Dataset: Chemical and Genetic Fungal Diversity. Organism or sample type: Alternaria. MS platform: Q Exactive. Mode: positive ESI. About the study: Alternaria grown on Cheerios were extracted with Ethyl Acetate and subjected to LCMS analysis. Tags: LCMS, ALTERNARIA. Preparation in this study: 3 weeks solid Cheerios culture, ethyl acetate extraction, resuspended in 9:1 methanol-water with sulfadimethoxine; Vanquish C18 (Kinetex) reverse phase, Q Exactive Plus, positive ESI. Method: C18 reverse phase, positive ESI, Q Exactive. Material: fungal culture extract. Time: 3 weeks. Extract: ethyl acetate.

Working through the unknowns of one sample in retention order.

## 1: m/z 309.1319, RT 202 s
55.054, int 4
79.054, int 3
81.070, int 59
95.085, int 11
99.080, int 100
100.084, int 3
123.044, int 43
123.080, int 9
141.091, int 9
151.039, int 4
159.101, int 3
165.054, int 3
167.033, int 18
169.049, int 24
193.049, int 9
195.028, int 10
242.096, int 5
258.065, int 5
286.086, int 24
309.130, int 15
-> Fragments: 99.080 C6H11O+, 81.070 C6H9+. [M+H]+ of C16H20O6; best candidate, uncertain: 11-Hydroxycurvularin, CC1CCCC(O)CC(=O)c2c(O)cc(O)cc2CC(=O)O1. Confidence 0.68.
Possible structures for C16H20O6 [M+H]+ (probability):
  11-Hydroxycurvularin, CC1CCCC(O)CC(=O)c2c(O)cc(O)cc2CC(=O)O1, p=68%
  Curvulone C, CC1CCCC(CC(=O)c2c(O)cc(O)cc2CC(=O)O)O1, p=9%
  Sumalactone D, CC(O)C1CCCCC(=O)c2c(O)cc(O)cc2CC(=O)O1, p=4%
  not listed, p=19%

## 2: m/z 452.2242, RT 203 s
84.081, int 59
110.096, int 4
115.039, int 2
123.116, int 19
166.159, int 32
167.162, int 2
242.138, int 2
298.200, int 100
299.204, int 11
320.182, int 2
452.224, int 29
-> Peaks explained: 298.200 C16H28NO4+, 84.081 C5H10N+. [M+Na]+ of C21H35NO8; best candidate, uncertain: COC(=O)CCC(=O)OCCN1C(C)(C)CC(OC(=O)CCC(=O)OC)CC1(C)C. Confidence 0.52.
Possible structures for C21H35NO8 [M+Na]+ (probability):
  COC(=O)CCC(=O)OCCN1C(C)(C)CC(OC(=O)CCC(=O)OC)CC1(C)C, p=52%
  not listed, p=48%

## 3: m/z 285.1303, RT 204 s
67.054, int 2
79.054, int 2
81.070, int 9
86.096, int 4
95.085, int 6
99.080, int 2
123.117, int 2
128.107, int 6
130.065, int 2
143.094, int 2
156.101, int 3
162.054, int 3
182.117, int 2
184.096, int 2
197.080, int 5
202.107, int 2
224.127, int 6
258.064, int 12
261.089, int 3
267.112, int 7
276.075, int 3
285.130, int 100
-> By mass alone: 156.101 C8H14NO2+, 128.107 C7H14NO+, 123.117 C9H15+, 99.080 C6H11O+, 95.085 C7H11+, 86.096 C5H12N+, 81.070 C6H9+, 67.054 C5H7+. Possible markers: 86.096 (leucine or isoleucine immonium).

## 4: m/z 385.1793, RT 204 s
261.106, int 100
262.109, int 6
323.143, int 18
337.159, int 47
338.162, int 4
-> Fragment formulas: 337.159 C12H22N6NaO4+, 323.143 C11H20N6NaO4+. Best ion formula, uncertain: C13H26N6NaO6+. Confidence 0.67.
Possible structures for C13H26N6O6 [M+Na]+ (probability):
  COCN(COC)c1nc(N(CO)CO)nc(N(COC)COC)n1, p=32%
  COCN(CO)c1nc(N(CO)COC)nc(N(COC)COC)n1, p=12%
  not listed, p=56%

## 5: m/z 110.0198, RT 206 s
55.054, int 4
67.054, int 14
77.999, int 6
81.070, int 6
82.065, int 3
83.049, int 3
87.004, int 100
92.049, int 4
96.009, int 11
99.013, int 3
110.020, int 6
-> Not annotated.

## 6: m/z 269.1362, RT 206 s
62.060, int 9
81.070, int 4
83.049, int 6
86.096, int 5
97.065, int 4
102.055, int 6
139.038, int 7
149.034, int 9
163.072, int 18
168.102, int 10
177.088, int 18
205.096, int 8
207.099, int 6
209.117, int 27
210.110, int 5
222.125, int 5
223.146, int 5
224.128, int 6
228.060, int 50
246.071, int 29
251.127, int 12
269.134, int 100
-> Neutral losses: H2O to 251.127, C2H4O2 to 209.117. By mass alone: 139.038 C7H7O3+, 102.055 C4H8NO2+, 97.065 C6H9O+, 86.096 C5H12N+, 83.049 C5H7O+, 81.070 C6H9+, 62.060 C2H8NO+.

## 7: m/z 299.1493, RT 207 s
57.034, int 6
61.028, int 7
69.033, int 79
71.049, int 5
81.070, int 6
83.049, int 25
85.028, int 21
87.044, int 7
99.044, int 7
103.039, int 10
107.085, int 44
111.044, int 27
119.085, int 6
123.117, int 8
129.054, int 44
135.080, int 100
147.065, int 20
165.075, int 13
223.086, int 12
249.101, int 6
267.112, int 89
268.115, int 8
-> Best ion formula, uncertain: C15H23O6+. This scan alone may not settle the call. Confidence 0.59.

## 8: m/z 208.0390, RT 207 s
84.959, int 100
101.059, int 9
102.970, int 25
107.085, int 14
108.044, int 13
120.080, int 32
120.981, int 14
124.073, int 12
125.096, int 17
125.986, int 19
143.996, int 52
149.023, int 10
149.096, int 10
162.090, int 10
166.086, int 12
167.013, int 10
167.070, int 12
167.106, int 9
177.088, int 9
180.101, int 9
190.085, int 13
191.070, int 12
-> No confident match or formula.

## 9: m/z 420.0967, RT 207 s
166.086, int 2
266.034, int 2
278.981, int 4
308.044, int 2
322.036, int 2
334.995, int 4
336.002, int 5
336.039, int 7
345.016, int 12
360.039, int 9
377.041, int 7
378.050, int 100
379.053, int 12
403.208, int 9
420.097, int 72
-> Likely iron adduct ion: FeC18H24N2O6+. Confidence 0.83.

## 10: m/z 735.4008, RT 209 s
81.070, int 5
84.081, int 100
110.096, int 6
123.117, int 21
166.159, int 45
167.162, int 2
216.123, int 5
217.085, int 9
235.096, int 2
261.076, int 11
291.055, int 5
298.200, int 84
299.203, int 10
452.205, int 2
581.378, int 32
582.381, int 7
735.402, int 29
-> By mass alone: 166.159 C11H20N+, 123.117 C9H15+, 110.096 C7H12N+, 84.081 C5H10N+, 81.070 C6H9+. Possible markers: 84.081 (lysine or pipecolate immonium).

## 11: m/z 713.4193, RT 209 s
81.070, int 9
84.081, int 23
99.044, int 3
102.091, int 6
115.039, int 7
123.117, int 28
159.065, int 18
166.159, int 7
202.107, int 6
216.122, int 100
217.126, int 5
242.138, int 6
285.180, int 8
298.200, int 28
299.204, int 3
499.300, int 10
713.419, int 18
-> Peaks explained: 499.300 C25H43N2O8+, 298.200 C16H28NO4+, 216.122 C10H18NO4+, 159.065 C7H11O4+, 123.117 C9H15+, 84.081 C5H10N+. Best ion formula, uncertain: C36H61N2O12+. Confidence 0.67.

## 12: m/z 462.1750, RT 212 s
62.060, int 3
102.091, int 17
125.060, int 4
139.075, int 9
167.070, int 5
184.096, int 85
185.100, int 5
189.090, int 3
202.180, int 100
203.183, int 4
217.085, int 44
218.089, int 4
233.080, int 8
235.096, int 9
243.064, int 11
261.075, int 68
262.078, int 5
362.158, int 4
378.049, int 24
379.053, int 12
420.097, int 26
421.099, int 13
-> Main product ions: 261.075 C14H13O5+, 184.096 C9H14NO3+. Likely formula C23H27NO9 ([M+H]+, ion C23H28NO9+). Confidence 0.79.

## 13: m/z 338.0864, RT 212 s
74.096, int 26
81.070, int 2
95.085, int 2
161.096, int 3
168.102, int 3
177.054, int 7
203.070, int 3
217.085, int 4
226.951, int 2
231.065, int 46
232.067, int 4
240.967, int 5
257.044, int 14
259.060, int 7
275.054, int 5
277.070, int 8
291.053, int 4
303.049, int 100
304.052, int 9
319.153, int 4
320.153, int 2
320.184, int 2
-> Neutral losses: H2O + NH3 to 303.049. Tentatively alternarian acid, COc1cc(O)c(C(=O)O)c(-c2c(C)cc(C(=O)O)oc2=O)c1 or a related isomer (C15H12O8, [M+NH4]+). Confidence 0.60.
Possible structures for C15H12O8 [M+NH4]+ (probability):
  alternarian acid, COc1cc(O)c(C(=O)O)c(-c2c(C)cc(C(=O)O)oc2=O)c1, p=40%
  COc1cc(O)cc(-c2c(C)cc(C(=O)O)oc2=O)c1C(=O)O, p=6%
  COc1cc(O)c2c(=O)oc(C(=O)O)c(C(C)=CC(=O)O)c2c1, p=5%
  COc1cc(O)c(C(=O)O)c(-c2c(C)cc(=O)oc2C(=O)O)c1, p=3%
  not listed, p=46%

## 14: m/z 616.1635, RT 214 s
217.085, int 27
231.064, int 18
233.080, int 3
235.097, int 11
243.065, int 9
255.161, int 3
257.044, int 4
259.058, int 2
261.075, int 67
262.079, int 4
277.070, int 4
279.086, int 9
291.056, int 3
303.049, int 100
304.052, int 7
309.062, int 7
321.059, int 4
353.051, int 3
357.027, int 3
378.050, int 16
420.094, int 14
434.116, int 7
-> Likely formula C29H26O14 ([M+NH4]+, ion C29H30NO14+). This scan alone may not settle the call. Confidence 0.77.

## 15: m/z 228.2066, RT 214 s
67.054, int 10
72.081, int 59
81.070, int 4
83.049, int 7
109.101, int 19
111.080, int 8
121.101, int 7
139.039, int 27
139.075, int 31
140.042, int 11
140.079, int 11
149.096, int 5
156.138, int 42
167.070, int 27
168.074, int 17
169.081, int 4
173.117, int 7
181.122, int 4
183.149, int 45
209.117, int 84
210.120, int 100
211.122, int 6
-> Neutral losses: C2H7N to 183.149. The ion is C12H26N3O+. This scan alone may not settle the call. Much of the strong signal is not assigned to this ion.

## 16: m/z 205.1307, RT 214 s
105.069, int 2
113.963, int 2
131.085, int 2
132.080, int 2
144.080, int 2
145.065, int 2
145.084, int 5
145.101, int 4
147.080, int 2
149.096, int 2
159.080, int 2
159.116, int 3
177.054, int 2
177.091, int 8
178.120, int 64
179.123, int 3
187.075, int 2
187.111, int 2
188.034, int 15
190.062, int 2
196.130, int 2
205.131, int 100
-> Neutral losses: HCN to 178.120. Best ion formula, uncertain: C10H18N2NaO+. This scan alone may not settle the call. Confidence 0.81.

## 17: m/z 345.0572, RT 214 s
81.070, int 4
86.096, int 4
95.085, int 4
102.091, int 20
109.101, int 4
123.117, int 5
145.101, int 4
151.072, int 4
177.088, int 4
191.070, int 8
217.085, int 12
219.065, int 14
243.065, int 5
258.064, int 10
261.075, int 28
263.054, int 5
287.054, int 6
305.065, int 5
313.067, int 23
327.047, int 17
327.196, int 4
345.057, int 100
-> Neutral losses: H2O to 327.047. By mass alone: 123.117 C9H15+, 109.101 C8H13+, 102.091 C5H12NO+, 95.085 C7H11+, 86.096 C5H12N+, 81.070 C6H9+.

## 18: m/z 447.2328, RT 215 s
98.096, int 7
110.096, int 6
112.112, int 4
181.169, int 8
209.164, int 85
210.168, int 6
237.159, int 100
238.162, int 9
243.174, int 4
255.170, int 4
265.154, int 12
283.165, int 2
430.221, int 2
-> By mass alone: 110.096 C7H12N+, 98.096 C6H12N+. Ranked ion formulas (unconfirmed): C20H35N2O9+ (83% of fragment height).

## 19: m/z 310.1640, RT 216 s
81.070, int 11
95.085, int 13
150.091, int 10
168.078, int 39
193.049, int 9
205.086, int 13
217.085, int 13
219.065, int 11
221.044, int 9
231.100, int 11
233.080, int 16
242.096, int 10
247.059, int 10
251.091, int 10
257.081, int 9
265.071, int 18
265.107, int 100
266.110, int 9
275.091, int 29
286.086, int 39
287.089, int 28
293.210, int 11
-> Neutral losses: C2H7N to 265.107, C3H9N to 251.091. Fragments: 265.107 C14H17O5+, 233.080 C13H13O4+. Best ion formula, uncertain: C16H24NO5+. Confidence 0.57.

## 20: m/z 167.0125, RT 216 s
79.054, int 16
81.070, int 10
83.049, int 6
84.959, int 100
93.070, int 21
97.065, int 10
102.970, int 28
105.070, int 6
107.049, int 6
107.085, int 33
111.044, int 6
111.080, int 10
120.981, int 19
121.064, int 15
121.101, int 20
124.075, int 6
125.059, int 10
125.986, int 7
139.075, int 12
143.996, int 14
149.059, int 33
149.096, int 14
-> Likely calcium adduct ion: CaC5H7N2O2+. Confidence 0.54.

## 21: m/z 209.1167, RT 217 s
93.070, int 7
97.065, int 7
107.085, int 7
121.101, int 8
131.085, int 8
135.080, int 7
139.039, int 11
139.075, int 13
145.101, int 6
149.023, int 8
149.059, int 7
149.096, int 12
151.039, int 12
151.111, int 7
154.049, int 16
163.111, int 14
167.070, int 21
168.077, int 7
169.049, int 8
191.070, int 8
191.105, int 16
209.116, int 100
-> Neutral losses: H2O to 191.105, C3H6 to 167.070, CH2O2 to 163.111, C2H4O2 to 149.096. By mass alone: 167.070 C9H11O3+, 163.111 C11H15O+, 149.096 C10H13O+, 139.075 C8H11O2+, 139.039 C7H7O3+, 131.085 C10H11+, 121.101 C9H13+, 107.085 C8H11+.

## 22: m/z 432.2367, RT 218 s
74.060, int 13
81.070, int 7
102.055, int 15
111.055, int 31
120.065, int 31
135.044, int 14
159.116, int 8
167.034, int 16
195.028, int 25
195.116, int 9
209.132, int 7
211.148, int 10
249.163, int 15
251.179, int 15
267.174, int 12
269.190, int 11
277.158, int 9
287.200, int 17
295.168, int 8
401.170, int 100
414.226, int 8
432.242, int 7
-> Best ion formula, uncertain: C24H34NO6+. This scan alone may not settle the call. Confidence 0.84.
